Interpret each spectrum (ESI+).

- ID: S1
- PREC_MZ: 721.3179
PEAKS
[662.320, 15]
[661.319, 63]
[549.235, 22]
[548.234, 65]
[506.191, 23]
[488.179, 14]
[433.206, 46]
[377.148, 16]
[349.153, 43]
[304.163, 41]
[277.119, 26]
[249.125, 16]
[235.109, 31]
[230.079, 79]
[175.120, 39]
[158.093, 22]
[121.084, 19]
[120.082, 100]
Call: Low-mass fragments fit 120.082 C8H10N+. It comes off at 3.7 min.

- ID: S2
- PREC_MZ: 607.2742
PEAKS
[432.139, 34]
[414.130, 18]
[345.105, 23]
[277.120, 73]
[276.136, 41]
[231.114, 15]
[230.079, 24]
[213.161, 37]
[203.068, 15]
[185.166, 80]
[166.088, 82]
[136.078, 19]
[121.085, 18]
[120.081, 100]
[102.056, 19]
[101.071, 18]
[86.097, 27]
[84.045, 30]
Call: Low-mass fragments fit 166.088 C9H12NO2+, 120.081 C8H10N+, 84.045 C4H6NO+. It comes off at 3.7 min.

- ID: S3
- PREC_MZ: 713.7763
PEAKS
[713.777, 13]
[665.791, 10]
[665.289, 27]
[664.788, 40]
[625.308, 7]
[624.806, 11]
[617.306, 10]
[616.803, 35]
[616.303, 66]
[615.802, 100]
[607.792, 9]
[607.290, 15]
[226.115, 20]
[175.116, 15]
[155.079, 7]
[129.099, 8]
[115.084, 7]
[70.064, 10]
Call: Losses from the precursor: H3PO4 to 615.802. Low-mass fragments fit 70.064 C4H8N+. It comes off at 3.0 min.

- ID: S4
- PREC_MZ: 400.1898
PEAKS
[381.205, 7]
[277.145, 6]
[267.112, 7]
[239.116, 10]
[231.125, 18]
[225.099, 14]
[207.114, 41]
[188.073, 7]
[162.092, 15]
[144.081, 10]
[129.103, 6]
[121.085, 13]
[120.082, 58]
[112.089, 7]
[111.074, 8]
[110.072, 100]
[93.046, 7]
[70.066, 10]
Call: Formula candidates: C18H30N3O5S+ 0.09. Low-mass fragments fit 144.081 C10H10N+, 120.082 C8H10N+, 70.066 C4H8N+. It comes off at 3.7 min.

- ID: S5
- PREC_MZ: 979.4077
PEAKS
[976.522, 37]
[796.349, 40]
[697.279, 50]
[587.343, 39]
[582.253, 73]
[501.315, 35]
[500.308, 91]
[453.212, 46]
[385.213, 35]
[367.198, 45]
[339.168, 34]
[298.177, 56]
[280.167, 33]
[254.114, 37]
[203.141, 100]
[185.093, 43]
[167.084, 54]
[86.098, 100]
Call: Low-mass fragments fit 86.098 C5H12N+. It comes off at 3.8 min.

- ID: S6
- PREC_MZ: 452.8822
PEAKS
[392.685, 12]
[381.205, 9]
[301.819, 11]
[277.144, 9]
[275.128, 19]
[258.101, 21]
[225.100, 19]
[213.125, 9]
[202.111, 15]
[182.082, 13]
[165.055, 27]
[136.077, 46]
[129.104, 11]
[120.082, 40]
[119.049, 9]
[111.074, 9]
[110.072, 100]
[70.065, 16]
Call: Low-mass fragments fit 70.065 C4H8N+. It comes off at 3.7 min.

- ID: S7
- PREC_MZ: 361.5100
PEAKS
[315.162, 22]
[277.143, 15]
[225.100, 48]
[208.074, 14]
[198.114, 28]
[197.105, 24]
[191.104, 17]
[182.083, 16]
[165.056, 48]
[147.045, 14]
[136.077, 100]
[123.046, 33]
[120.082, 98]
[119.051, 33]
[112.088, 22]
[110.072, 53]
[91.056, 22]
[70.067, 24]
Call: Low-mass fragments fit 120.082 C8H10N+. It comes off at 3.6 min.

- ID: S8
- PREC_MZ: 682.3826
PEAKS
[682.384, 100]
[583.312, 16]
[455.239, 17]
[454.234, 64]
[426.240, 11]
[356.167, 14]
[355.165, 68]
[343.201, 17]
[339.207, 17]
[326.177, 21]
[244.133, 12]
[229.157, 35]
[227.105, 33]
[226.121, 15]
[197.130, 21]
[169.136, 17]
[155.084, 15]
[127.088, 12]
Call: No confident match or formula. It comes off at 3.2 min.

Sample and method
Source: Homo sapiens
Acquired on: maXis
Sample: extract: methanol; material: saliva; time: time point 7
Dataset: SEED - Saliva Metabolomics
MassIVE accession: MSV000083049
